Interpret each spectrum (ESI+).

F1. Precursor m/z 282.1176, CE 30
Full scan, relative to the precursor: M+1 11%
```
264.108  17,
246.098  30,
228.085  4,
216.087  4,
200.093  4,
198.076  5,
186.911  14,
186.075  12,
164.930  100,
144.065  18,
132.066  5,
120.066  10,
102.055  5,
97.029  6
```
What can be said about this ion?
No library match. Formula: undetermined. Neutral losses: H2O to 264.108, 2 H2O to 246.098. Fragments with one fitting formula: 132.066 C5H10NO3+, 120.066 C4H10NO3+, 102.055 C4H8NO2+, 97.029 C5H5O2+. Retention 77 s.

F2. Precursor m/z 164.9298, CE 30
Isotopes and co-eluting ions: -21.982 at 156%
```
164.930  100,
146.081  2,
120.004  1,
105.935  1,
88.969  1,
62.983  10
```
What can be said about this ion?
Reads as inorganic or metal-containing ion. Retention 78 s.

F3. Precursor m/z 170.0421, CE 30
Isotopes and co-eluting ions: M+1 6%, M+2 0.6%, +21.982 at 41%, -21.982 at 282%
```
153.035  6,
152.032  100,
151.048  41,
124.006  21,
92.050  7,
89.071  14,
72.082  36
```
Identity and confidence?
Likely glutamic acid, NC(CCC(=O)O)C(=O)O (C5H9NO4, [M+Na]+). Retention 75 s.

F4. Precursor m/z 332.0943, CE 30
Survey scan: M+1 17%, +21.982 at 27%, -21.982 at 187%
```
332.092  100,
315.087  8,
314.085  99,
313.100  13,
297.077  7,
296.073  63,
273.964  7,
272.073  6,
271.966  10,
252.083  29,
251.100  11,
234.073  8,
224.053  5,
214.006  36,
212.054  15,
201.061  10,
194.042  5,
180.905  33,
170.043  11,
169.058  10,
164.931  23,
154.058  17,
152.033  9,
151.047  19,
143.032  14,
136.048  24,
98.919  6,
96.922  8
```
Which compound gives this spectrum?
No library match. Formula: undetermined. Neutral losses: H2O to 314.085, C6H10O5 to 170.043. Retention 77 s.

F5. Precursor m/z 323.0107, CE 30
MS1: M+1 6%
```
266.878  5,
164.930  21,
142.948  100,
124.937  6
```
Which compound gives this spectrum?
Reads as inorganic or metal-containing ion. Retention 74 s.

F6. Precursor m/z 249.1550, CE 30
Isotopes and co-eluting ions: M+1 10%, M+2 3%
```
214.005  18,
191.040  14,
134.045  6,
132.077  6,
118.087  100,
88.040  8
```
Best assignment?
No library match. Formula candidates: C9H21N4O4+ 0.44. Fragments with one fitting formula: 118.087 C5H12NO2+, 88.040 C3H6NO2+. Retention 77 s.

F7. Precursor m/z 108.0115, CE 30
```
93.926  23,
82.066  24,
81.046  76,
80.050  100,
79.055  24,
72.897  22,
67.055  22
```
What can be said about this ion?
Best ion formula, uncertain: C2H6NO2S+. This ion alone may not settle the call. Much of the strong signal is not assigned to this ion. Retention 76 s.

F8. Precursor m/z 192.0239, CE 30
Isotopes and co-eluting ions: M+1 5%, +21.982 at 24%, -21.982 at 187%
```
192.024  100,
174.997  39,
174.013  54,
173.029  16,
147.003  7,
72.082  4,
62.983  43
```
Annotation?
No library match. Formula: undetermined. Neutral losses: NH3 to 174.997, H2O to 174.013, CH3NO to 147.003, C5H7NO3 to 62.983. Retention 74 s.

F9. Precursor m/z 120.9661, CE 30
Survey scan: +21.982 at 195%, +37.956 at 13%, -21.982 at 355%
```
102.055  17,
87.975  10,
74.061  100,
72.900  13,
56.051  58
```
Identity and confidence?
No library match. Formula: undetermined. Retention 78 s.

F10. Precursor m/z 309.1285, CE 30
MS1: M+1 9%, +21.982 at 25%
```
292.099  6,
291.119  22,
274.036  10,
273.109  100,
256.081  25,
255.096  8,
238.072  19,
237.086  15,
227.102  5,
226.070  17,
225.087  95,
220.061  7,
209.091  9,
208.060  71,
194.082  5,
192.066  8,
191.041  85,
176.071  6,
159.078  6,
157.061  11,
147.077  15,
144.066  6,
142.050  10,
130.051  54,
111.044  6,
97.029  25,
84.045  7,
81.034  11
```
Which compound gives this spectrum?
Likely formula C11H20N2O8 ([M+H]+, ion C11H21N2O8+). Retention 74 s.

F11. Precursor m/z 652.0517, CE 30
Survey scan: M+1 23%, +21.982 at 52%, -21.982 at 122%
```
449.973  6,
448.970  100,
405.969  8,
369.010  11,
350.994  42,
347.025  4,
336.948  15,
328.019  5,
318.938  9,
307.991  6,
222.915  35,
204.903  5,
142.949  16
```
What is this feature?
Reads as inorganic or metal-containing ion. Retention 78 s.

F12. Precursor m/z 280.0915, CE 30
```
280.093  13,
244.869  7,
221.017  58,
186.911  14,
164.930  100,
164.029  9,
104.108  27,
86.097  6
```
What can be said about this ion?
Ion formula C8H20NNaO6P+; adduct and structure open. Much of the strong signal is not assigned to this ion. The spectrum may be mixed. Retention 73 s.

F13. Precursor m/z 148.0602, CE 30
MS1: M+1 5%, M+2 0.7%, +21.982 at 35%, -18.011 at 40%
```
148.060  9 "C5H10NO4+ precursor",
130.051  48 "C5H8NO3+ (loss of H2O)",
102.055  39 "C4H8NO2+ (loss of CH2O2)",
84.045  100 "C4H6NO+ (loss of CH2O2 + H2O)"
```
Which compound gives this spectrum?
Likely glutamic acid, NC(CCC(=O)O)C(=O)O (C5H9NO4, [M+H]+). Retention 75 s.
Structure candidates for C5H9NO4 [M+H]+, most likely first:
glutamic acid, NC(CCC(=O)O)C(=O)O (0.80)
not listed (0.20)

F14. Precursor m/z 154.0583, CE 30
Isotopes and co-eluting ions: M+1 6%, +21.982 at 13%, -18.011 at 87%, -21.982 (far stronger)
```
136.049  100 "C4H7N3NaO+ (loss of H2O)",
122.071  6
```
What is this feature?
Likely Creatine, CN(CC(=O)O)C(=N)N (C4H9N3O2, [M+Na]+). Retention 77 s.
Structure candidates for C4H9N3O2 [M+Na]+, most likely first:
Creatine, CN(CC(=O)O)C(=N)N (0.78)
2-carbamimidamidopropanoic acid, CC(NC(=N)N)C(=O)O (0.05)
not listed (0.17)

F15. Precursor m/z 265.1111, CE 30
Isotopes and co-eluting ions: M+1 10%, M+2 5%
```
144.047  25,
122.072  100 "C6H8N3+ (piece *Cc1cnc(C)nc1N)"
```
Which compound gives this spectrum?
Likely Thiamine, Cc1ncc(C[n+]2csc(CCO)c2C)c(N)n1 (C12H17N4OS, [M]+). Likely class: Diazines. Retention 75 s.
Structure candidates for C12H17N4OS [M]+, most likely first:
Thiamine, Cc1ncc(C[n+]2csc(CCO)c2C)c(N)n1 (0.88)
not listed (0.12)

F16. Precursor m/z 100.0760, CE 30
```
100.076  100 "C5H10NO+ precursor",
84.045  62 "C4H6NO+ (loss of CH4)",
80.974  13,
72.045  14 "C3H6NO+ (loss of C2H4)",
56.051  18 "C3H6N+ (loss of C2H4O)"
```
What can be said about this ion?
Likely formula C5H9NO ([M+H]+, ion C5H10NO+). Retention 73 s.

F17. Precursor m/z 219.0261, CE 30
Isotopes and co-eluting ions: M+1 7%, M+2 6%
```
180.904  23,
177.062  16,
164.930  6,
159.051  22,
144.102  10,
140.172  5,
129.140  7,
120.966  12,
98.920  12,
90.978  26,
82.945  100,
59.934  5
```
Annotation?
Reads as inorganic or metal-containing ion. A better scan would help confirm this. Retention 73 s.

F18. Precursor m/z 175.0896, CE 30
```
159.077  5,
130.032  94 "C5H8NOS+ (loss of C2H7N)",
116.071  8,
88.022  100 "C3H6NS+ (loss of C4H9NO)",
70.066  6 "C4H8N+",
60.057  7
```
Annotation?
Best ion formula, uncertain: C7H15N2OS+. Retention 76 s.

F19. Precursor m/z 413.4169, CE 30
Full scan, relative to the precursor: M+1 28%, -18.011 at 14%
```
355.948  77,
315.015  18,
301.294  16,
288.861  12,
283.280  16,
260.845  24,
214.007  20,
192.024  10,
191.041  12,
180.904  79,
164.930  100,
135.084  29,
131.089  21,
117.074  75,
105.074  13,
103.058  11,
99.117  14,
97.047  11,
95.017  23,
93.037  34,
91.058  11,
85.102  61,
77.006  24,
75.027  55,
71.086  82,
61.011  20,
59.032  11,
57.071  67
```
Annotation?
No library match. Formula: undetermined. Fragments with one fitting formula: 99.117 C7H15+, 85.102 C6H13+, 71.086 C5H11+. Retention 78 s.

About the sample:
Organism: Homo sapiens
Acquired on: Agilent 6545 QTOF
Preparation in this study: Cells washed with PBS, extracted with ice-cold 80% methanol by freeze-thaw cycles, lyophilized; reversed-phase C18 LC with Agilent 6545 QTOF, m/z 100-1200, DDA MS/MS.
Material: breast cancer cells
Strain: MDA-MB-231
Extract: 80% methanol
Genotype: KDM2B knockdown (shKDM2B)
Sample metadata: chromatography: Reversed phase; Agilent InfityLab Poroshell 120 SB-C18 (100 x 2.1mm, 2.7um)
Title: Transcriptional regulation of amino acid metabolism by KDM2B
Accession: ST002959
